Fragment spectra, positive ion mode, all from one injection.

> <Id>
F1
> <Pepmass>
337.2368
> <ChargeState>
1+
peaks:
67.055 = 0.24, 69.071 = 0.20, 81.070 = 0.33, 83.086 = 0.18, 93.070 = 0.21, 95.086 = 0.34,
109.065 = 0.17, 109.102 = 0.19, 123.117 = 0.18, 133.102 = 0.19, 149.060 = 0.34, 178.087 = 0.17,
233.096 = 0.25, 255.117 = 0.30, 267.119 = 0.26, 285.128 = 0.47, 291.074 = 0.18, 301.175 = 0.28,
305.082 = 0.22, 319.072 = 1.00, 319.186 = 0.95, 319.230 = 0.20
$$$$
Ion formula C20H33O4+; adduct and structure open. Retention 11.5 min.

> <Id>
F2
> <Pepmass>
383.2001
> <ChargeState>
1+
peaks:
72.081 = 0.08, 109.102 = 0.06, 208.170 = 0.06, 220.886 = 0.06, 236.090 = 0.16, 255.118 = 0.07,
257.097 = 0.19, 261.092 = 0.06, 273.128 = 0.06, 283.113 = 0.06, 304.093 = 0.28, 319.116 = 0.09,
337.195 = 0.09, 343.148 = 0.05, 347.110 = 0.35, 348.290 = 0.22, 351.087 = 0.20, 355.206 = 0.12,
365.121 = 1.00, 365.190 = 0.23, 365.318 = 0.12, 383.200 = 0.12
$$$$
Mass differences fit CO to 355.206. Low-mass fragments fit 109.102 C8H13+, 72.081 C4H10N+. Retention 11.5 min.

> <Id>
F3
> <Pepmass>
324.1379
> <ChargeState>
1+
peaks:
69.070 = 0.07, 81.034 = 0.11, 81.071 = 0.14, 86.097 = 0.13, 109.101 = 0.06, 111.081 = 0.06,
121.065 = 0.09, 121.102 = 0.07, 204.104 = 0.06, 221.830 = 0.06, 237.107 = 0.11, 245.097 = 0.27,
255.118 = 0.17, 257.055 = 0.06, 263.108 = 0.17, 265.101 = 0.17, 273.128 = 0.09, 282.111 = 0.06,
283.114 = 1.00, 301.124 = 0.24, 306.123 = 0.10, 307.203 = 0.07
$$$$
Candidate ion formulas, none certain: C23H18NO+ 0.72. Assuming C23H18NO+: fragment formulas: 283.114 C21H15O+, 255.118 C20H15+, 245.097 C18H13O+, 121.065 C8H9O+, 81.071 C6H9+, 81.034 C5H5O+, 69.070 C5H9+. Retention 11.5 min.

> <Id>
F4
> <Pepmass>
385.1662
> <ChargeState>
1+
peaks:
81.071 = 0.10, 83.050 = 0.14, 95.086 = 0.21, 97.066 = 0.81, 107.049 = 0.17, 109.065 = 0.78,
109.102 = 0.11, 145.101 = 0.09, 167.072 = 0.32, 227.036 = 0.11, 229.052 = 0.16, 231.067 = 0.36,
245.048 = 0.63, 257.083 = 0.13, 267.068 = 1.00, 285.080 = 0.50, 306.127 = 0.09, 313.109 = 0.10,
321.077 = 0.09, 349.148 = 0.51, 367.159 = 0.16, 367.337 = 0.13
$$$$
Mass differences fit H2O to 367.159. Low-mass fragments fit 167.072 C9H11O3+, 109.102 C8H13+, 109.065 C7H9O+, 97.066 C6H9O+, 95.086 C7H11+, 83.050 C5H7O+, 81.071 C6H9+. Candidate ion formulas, none certain: C20H22FN4O3+ 0.16. Retention 11.5 min.

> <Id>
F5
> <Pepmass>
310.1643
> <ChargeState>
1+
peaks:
69.071 = 0.09 <C5H9+>, 86.097 = 0.27 <C5H12N+>, 136.076 = 0.31 <C8H10NO+ loss of C8H14O4>, 138.055 = 0.11 <C7H8NO2+ loss of C9H16O3>, 148.112 = 0.12 <C10H14N+ loss of C6H10O5>, 152.107 = 0.41 <C9H14NO+ loss of C7H10O4>,
176.107 = 0.17 <C11H14NO+ loss of C5H10O4>, 178.086 = 0.24 <C10H12NO2+ loss of C6H12O3>, 194.118 = 1.00 <C11H16NO2+ loss of C5H8O3>, 198.113 = 0.13 <C10H16NO3+ loss of C6H8O2>, 213.068 = 0.10, 218.154 = 0.12 <C14H20NO+ loss of C2H4O4>,
222.149 = 0.09 <C13H20NO2+ loss of C3H4O3>, 231.081 = 0.14, 236.165 = 0.10 <C14H22NO2+ loss of C2H2O3>, 249.092 = 0.15, 264.160 = 0.39 <C15H22NO3+ loss of CH2O2>, 269.098 = 0.56,
287.109 = 0.24, 292.108 = 0.11, 292.155 = 0.15 <C16H22NO4+ loss of H2O>, 292.193 = 0.15
$$$$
Tentative composition C16H24NO5+. (p = 0.84). Retention 11.5 min.

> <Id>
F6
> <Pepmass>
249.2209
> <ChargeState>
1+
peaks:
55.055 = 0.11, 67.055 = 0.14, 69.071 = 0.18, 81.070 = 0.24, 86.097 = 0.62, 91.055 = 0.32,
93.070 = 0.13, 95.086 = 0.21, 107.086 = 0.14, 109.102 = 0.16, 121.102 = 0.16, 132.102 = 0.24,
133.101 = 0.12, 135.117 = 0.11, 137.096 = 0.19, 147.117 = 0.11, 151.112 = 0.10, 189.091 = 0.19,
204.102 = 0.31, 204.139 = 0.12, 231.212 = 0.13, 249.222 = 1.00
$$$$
Mass differences fit H2O to 231.212. Low-mass fragments fit 151.112 C10H15O+, 147.117 C11H15+, 137.096 C9H13O+, 135.117 C10H15+, 133.101 C10H13+, 121.102 C9H13+, 109.102 C8H13+, 107.086 C8H11+, 95.086 C7H11+, 93.070 C7H9+, 91.055 C7H7+, 81.070 C6H9+, 69.071 C5H9+, 67.055 C5H7+. Often a marker: 91.055 (benzyl or tropylium); isomers are possible. Retention 11.5 min.

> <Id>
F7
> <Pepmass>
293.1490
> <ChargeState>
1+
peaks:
69.071 = 0.14 <C5H9+>, 81.070 = 0.16 <C6H9+>, 95.049 = 0.11 <C6H7O+ loss of C9H14N2O3>, 95.086 = 0.13 <C7H11+ loss of C8H10N2O4>, 107.086 = 0.11 <C8H11+ loss of C7H10N2O4>, 112.112 = 0.09 <C7H14N+ loss of C8H7NO4>,
134.060 = 0.17 <C8H8NO+ loss of C7H13NO3>, 135.045 = 0.27 <C8H7O2+ loss of C7H14N2O2>, 151.112 = 0.09 <C10H15O+ loss of C5H6N2O3>, 162.055 = 0.47 <C9H8NO2+ loss of C6H13NO2>, 163.087 = 0.09 <C9H11N2O+ loss of C6H10O3>, 191.082 = 0.18 <C10H11N2O2+ loss of C5H10O2>,
197.081 = 0.09 <C10H13O4+ loss of C5H8N2>, 211.065 = 0.14 <C13H9NO2+•>, 219.151 = 0.31 <C13H19N2O+ loss of C2H2O3>, 229.075 = 0.44, 233.129 = 0.11 <C13H17N2O2+ loss of C2H4O2>, 247.085 = 0.17 <C13H13NO4+•>,
247.144 = 1.00 <C14H19N2O2+ loss of CH2O2>, 270.109 = 0.10, 275.201 = 0.30, 293.152 = 0.23 <C15H21N2O4+ precursor>
$$$$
Tentative composition C15H21N2O4+. This scan alone may not settle the call. (p = 0.84). Retention 11.5 min.

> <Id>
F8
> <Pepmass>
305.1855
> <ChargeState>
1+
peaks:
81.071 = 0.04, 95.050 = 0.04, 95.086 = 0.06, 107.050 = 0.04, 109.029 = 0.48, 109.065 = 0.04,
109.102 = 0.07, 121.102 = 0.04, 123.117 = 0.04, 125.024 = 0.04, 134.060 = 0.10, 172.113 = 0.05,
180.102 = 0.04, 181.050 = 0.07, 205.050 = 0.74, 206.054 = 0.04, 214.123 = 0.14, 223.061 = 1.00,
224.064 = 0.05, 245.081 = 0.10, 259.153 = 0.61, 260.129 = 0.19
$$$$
Tentative composition C17H25N2O3+. Another ion of the same compound would help confirm this. Some main peaks are unassigned, so the spectrum may be mixed. Retention 11.5 min.

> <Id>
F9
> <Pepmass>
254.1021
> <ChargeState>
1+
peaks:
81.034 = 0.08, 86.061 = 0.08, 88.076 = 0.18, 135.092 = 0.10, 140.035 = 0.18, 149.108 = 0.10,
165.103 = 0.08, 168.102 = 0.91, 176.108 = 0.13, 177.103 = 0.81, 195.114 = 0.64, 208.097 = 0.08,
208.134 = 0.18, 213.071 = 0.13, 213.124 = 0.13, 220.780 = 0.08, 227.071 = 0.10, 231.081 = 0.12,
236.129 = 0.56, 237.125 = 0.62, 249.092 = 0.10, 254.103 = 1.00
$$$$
Tentative composition C12H16NO5+. Another ion of the same compound would help confirm this. Retention 11.5 min.

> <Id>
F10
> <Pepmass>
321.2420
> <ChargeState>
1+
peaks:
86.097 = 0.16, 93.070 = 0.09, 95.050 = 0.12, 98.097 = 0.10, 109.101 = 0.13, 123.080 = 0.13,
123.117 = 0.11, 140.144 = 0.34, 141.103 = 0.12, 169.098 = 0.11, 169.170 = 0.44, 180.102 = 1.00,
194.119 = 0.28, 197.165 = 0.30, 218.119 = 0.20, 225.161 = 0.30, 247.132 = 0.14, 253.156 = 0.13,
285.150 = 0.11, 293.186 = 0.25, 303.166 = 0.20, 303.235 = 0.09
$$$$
Low-mass fragments fit 169.170 C10H21N2+, 140.144 C9H18N+, 109.101 C8H13+, 98.097 C6H12N+, 95.050 C6H7O+, 93.070 C7H9+, 86.097 C5H12N+. Often a marker: 86.097 (leucine or isoleucine immonium); isomers are possible. Retention 11.5 min.

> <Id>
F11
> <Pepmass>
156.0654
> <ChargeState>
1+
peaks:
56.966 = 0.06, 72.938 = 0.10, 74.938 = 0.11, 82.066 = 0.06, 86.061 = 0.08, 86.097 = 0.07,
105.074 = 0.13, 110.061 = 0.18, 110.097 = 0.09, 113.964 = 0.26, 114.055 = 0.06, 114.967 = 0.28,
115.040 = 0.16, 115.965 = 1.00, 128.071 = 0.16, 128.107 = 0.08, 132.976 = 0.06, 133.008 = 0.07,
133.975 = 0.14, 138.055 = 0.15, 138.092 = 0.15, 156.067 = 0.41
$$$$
Tentative composition C7H10NO3+. The call may need more than this one scan. Retention 11.5 min.

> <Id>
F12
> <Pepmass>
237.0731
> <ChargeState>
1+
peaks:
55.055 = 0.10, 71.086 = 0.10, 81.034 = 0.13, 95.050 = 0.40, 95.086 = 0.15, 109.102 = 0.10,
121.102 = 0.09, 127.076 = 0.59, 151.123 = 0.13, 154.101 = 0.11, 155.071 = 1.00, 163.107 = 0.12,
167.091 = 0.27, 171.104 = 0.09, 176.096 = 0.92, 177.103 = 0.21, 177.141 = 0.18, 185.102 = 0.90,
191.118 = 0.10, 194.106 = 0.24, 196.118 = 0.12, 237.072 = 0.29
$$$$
Tentative composition C10H14NaO5+. Another ion of the same compound would help confirm this. Retention 11.5 min.

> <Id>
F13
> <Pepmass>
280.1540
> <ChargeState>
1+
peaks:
69.071 = 0.03, 86.097 = 1.00 <C5H12N+ loss of C10H10O4>, 87.101 = 0.02, 120.081 = 0.11 <C8H10N+ loss of C7H12O4>, 121.065 = 0.04, 123.092 = 0.01,
132.102 = 0.15 <C6H14NO2+ loss of C9H8O2>, 135.092 = 0.04, 149.072 = 0.01, 149.108 = 0.03, 151.087 = 0.02, 156.139 = 0.01,
165.103 = 0.01, 166.087 = 0.05 <C9H12NO2+ loss of C6H10O2>, 177.103 = 0.22, 178.087 = 0.01, 195.113 = 0.66, 216.140 = 0.01,
234.150 = 0.48 <C14H20NO2+ loss of CH2O2>, 235.153 = 0.03, 252.138 = 0.01, 263.140 = 0.02
$$$$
Tentative composition C15H22NO4+. Likely class: Carboxylic acids and derivatives. (p = 0.72). Retention 11.5 min.

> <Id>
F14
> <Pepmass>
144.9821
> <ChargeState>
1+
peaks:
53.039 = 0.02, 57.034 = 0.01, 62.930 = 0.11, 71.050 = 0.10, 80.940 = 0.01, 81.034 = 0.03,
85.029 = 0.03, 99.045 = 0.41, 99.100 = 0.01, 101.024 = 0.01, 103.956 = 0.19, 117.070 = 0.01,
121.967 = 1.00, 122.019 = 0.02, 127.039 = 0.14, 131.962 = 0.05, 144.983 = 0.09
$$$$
Likely inorganic or metal-containing ion. (p = 0.80). Retention 11.5 min.

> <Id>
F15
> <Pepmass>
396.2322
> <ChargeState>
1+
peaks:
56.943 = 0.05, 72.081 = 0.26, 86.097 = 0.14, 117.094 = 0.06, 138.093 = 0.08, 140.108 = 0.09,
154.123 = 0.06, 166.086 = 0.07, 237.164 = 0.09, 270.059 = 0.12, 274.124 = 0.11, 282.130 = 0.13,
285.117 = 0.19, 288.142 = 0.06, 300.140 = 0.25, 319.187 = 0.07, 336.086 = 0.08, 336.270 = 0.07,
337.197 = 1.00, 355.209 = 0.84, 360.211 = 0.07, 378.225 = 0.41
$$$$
Mass differences fit H2O to 378.225. Low-mass fragments fit 140.108 C8H14NO+, 86.097 C5H12N+, 72.081 C4H10N+. Retention 11.4 min.

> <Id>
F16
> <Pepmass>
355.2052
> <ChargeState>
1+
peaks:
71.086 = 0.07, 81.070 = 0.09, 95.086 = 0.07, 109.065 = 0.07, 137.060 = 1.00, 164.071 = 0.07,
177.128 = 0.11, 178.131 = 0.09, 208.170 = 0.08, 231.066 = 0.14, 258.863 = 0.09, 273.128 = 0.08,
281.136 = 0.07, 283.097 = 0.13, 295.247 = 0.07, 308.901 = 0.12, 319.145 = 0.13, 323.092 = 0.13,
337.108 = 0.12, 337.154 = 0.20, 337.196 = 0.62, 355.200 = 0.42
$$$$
Mass differences fit H2O to 337.196. Low-mass fragments fit 109.065 C7H9O+, 95.086 C7H11+, 81.070 C6H9+, 71.086 C5H11+. Candidate ion formulas, none certain: C18H31N2O3S+ 0.42. Retention 11.5 min.

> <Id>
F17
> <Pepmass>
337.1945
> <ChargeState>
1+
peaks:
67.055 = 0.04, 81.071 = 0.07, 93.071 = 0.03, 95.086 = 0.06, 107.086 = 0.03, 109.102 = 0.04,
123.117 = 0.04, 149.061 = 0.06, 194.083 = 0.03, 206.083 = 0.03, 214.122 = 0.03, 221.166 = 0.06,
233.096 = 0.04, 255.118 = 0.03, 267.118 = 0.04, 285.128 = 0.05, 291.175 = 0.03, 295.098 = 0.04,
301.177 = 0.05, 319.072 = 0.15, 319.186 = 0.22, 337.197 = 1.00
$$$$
Mass differences fit H2O to 319.186. Low-mass fragments fit 123.117 C9H15+, 109.102 C8H13+, 107.086 C8H11+, 95.086 C7H11+, 93.071 C7H9+, 81.071 C6H9+, 67.055 C5H7+. Retention 11.5 min.

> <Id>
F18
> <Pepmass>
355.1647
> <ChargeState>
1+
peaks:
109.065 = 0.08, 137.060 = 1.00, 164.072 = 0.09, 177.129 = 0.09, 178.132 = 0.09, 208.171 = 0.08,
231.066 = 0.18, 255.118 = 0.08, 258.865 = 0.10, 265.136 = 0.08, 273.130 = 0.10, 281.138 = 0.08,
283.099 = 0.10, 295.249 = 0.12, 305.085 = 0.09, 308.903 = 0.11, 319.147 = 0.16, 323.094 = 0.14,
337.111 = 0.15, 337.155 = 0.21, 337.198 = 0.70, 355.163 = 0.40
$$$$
Tentative composition C20H23N2O4+. Retention 11.5 min.

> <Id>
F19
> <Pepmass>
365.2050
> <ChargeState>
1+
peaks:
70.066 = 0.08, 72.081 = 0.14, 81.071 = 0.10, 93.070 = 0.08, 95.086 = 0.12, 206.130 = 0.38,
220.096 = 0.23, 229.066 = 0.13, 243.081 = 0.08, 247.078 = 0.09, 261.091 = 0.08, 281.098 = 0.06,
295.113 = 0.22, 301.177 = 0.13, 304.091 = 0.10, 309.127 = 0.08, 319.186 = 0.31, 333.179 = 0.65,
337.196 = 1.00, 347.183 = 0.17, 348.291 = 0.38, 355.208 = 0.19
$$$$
Low-mass fragments fit 95.086 C7H11+, 93.070 C7H9+, 81.071 C6H9+, 72.081 C4H10N+, 70.066 C4H8N+. Retention 11.5 min.

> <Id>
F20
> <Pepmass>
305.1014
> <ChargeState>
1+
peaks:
69.071 = 0.03, 81.071 = 0.04 <C6H9+>, 95.050 = 0.03, 95.087 = 0.07 <C7H11+>, 107.050 = 0.03, 107.086 = 0.03,
109.029 = 0.44 <C6H5O2+ loss of C10H12O4>, 109.065 = 0.04 <C7H9O+ loss of C9H8O5>, 109.102 = 0.04, 123.117 = 0.04, 134.060 = 0.05, 180.102 = 0.06,
181.050 = 0.09 <C9H9O4+ loss of C7H8O2>, 205.050 = 0.61 <C11H9O4+ loss of C5H8O2>, 214.123 = 0.18, 223.061 = 1.00 <C11H11O5+ loss of C5H6O>, 224.064 = 0.04, 245.081 = 0.09,
258.149 = 0.05, 259.153 = 0.71, 260.129 = 0.15, 305.104 = 0.20 <C16H17O6+ precursor>
$$$$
Likely formula C16H16O6 ([M+H]+, ion C16H17O6+). (p = 0.85). Retention 11.5 min.

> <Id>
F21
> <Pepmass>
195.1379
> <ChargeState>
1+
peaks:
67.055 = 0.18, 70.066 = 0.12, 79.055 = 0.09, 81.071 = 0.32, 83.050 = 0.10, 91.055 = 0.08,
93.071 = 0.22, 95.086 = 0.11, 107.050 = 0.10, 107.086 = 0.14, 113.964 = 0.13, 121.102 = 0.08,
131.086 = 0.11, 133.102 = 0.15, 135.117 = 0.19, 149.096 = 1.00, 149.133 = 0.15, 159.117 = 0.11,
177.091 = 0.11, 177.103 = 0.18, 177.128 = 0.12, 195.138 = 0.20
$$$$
Mass differences fit H2O to 177.128, CH2O2 to 149.133, C2H6O to 149.096, C2H4O2 to 135.117. Low-mass fragments fit 149.133 C11H17+, 149.096 C10H13O+, 135.117 C10H15+, 133.102 C10H13+, 121.102 C9H13+, 107.086 C8H11+, 107.050 C7H7O+, 95.086 C7H11+, 93.071 C7H9+, 91.055 C7H7+, 83.050 C5H7O+, 81.071 C6H9+, 79.055 C6H7+, 67.055 C5H7+. Retention 11.5 min.

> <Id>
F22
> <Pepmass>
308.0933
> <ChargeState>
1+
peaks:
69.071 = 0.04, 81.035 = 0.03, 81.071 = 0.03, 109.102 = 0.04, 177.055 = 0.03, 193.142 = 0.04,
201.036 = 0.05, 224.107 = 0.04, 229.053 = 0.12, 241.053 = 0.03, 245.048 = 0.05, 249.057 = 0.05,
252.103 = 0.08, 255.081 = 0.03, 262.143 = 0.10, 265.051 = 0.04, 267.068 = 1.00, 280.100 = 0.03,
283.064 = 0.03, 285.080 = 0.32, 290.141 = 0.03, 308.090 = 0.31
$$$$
Likely metal adduct ion. (p = 0.50). Retention 11.5 min.

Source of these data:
Source given for the study: cereal vinegar sediment (food)
MS platform: Q Exactive HF-X
Study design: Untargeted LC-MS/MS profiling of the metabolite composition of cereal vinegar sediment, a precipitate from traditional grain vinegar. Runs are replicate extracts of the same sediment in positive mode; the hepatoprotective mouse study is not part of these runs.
This injection: extract: 80% methanol; method: positive mode, HSS T3, Q Exactive HF-X; material: cereal vinegar sediment
Data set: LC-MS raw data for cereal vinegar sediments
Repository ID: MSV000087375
